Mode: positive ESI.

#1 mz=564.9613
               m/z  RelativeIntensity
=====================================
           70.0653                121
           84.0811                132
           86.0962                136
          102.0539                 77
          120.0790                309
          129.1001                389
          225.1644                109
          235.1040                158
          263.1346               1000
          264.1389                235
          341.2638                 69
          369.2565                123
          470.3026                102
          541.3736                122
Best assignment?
Low-mass fragments fit 86.0962 C5H12N+, 84.0811 C5H10N+, 70.0653 C4H8N+. RT = 3.8 min

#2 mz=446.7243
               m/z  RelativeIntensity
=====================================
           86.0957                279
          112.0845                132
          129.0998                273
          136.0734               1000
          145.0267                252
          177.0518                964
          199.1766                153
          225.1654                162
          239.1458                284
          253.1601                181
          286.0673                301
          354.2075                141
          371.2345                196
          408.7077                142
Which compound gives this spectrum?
Low-mass fragments fit 86.0957 C5H12N+. Commonly read as 86.0957 (leucine or isoleucine immonium), though other structures fit. RT = 3.0 min

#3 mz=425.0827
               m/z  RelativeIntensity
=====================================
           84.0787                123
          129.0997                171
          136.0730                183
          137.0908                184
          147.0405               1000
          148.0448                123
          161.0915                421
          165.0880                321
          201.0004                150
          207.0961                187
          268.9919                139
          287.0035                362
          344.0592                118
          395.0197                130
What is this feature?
Low-mass fragments fit 161.0915 C6H13N2O3+. RT = 3.3 min

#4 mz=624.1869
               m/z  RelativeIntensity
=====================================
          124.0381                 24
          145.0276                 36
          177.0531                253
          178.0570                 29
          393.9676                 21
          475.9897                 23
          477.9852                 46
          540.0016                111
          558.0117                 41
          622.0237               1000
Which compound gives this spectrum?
Ion formula probably C27H34N3O12S+. Much of the strong signal is not assigned to this ion. RT = 2.5 min

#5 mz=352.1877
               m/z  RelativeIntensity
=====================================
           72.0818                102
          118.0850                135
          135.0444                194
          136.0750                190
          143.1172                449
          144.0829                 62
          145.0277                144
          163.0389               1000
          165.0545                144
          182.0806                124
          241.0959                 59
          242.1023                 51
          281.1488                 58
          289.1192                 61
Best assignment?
Ion formula probably C17H26N3O5+. This scan alone may not settle the call. RT = 1.3 min.
Candidates for C17H25N3O5 [M+H]+, with the chance of each: Ala-Val-Tyr, CC(N)C(=O)NC(C(=O)NC(Cc1ccc(O)cc1)C(=O)O)C(C)C 0.32; Val-Ala-Tyr, CC(NC(=O)C(N)C(C)C)C(=O)NC(Cc1ccc(O)cc1)C(=O)O 0.06; Gly-Leu-Tyr, CC(C)CC(NC(=O)CN)C(=O)NC(Cc1ccc(O)cc1)C(=O)O 0.05; other 0.57
Annotated peaks: m/z 289.1192 C15H17N2O4+ (loss of C2H9NO); m/z 281.1488 C14H21N2O4+ (loss of C3H5NO); m/z 242.1023 C11H16NO5+ (loss of C6H10N2); m/z 241.0959 C14H13N2O2+ (loss of C3H13NO3); m/z 182.0806 C9H12NO3+ (loss of C8H14N2O2); m/z 165.0545 C9H9O3+ (loss of C8H17N3O2); m/z 163.0389 C9H7O3+ (loss of C8H19N3O2); m/z 145.0277 C9H5O2+; m/z 143.1172 C7H15N2O+; m/z 136.0750 C8H10NO+; m/z 135.0444 C8H7O2+; m/z 72.0818 C4H10N+

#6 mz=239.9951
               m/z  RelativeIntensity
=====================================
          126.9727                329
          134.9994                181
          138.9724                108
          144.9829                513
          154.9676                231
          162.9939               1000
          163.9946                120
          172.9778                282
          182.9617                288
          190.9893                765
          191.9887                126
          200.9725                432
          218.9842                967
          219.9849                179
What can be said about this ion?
Likely inorganic or metal-containing ion. RT = 0.2 min

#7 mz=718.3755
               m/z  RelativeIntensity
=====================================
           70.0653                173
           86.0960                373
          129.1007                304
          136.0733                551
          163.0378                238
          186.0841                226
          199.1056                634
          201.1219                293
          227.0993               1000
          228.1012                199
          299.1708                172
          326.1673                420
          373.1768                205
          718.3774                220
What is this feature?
Low-mass fragments fit 86.0960 C5H12N+, 70.0653 C4H8N+. Commonly read as 86.0960 (leucine or isoleucine immonium), 70.0653 (proline immonium), though other structures fit. RT = 4.0 min

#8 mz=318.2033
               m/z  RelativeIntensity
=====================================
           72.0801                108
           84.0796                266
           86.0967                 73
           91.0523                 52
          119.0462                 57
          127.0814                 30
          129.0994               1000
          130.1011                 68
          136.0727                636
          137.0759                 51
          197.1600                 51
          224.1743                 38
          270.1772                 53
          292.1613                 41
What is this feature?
Low-mass fragments fit 86.0967 C5H12N+, 72.0801 C4H10N+. RT = 3.2 min

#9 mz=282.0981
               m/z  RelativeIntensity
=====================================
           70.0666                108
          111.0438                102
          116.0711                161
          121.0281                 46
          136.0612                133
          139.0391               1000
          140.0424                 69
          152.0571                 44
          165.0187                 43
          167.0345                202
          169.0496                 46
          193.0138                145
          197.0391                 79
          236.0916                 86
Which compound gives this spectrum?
Ranked ion formulas (unconfirmed): C13H16NO6+, score 0.84. If right, neutral C13H15NO6, [M+H]+. Assuming C13H16NO6+: main product ions: 236.0916 C12H14NO4+, 193.0138 C9H5O5+, 169.0496 C8H9O4+, 167.0345 C8H7O4+, 165.0187 C8H5O4+, 139.0391 C7H7O3+, 136.0612 C4H10NO4+, 121.0281 C7H5O2+, 116.0711 C5H10NO2+, 111.0438 C6H7O2+. RT = 0.5 min

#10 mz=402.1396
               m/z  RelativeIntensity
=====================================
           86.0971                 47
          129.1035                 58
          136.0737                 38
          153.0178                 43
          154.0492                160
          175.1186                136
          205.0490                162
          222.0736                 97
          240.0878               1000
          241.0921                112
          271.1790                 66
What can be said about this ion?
Ion formula probably C17H24NO10+. RT = 0.6 min.
Annotated peaks: m/z 240.0878 C11H14NO5+ (loss of C6H10O5); m/z 205.0490 C11H9O4+ (loss of C6H15NO6); m/z 154.0492 C7H8NO3+; m/z 153.0178 C7H5O4+; m/z 86.0971 C5H12N+

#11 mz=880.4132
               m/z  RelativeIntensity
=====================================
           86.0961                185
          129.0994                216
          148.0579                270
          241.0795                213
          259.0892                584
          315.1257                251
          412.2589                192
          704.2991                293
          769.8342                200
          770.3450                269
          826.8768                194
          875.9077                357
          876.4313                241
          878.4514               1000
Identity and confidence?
Low-mass fragments fit 86.0961 C5H12N+. Commonly read as 86.0961 (leucine or isoleucine immonium), though other structures fit. RT = 3.9 min

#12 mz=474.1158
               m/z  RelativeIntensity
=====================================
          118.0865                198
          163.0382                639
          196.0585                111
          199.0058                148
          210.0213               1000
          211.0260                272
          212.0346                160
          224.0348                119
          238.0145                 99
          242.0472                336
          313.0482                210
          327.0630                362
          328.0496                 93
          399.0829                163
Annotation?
Ion formula probably C18H24N3O10S+. RT = 2.3 min.
Annotated peaks: m/z 328.0496 C13H14NO7S+ (loss of C5H10N2O3); m/z 313.0482 C12H13N2O6S+ (loss of C6H11NO4); m/z 242.0472 C10H12NO4S+; m/z 210.0213 C9H8NO3S+; m/z 199.0058 C8H7O4S+; m/z 163.0382 C9H7O3+; m/z 118.0865 C5H12NO2+

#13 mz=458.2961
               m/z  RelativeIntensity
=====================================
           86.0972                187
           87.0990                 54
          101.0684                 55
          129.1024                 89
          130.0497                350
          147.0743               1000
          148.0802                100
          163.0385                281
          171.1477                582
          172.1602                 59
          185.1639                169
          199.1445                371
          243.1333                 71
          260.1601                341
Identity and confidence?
[M+H]+ of C21H39N5O6; a weak lead is CCC(C)C(NC(=O)C(NC(=O)C(N)C(C)C)C(C)C)C(=O)NC(CCC(N)=O)C(=O)O or something close to it. RT = 2.3 min.
Candidates for C21H39N5O6 [M+H]+, with the chance of each: CCC(C)C(NC(=O)C(NC(=O)C(N)C(C)C)C(C)C)C(=O)NC(CCC(N)=O)C(=O)O 0.30; CC(C)CC(NC(=O)C(NC(=O)C(N)C(C)C)C(C)C)C(=O)NC(CCC(N)=O)C(=O)O (in silico) 0.11; other 0.59
Annotated peaks: m/z 260.1601 C11H22N3O4+ (loss of C10H18N2O2); m/z 243.1333 C11H19N2O4+; m/z 199.1445 C10H19N2O2+; m/z 185.1639 C10H21N2O+; m/z 163.0385 C9H7O3+; m/z 130.0497 C5H8NO3+; m/z 86.0972 C5H12N+

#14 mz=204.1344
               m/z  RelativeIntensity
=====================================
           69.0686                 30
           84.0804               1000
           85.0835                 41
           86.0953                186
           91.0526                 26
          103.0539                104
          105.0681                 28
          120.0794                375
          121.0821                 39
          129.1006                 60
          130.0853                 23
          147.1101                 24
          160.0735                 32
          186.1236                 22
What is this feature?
Ion formula probably C8H18N3O3+. This spectrum alone may not be enough to confirm it. RT = 2.7 min.
Candidates for C8H17N3O3 [M+H]+, with the chance of each: GK dipeptide, NCCCCC(NC(=O)CN)C(=O)O 0.20; other 0.80
Annotated peaks: m/z 84.0804 C5H10N+ (loss of C3H8N2O3)

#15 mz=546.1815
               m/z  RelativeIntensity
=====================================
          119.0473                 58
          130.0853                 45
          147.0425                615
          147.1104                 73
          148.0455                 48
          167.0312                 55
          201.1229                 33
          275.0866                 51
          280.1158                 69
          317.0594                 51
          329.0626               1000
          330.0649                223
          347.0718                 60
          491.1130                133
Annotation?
Unknown. RT = 2.7 min

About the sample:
Organism: Solanum tuberosum
MS platform: maXis
Preparation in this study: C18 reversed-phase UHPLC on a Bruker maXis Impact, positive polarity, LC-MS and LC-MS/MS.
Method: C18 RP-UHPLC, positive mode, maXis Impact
Dataset: Food potato 2018
Tags: Food, potato
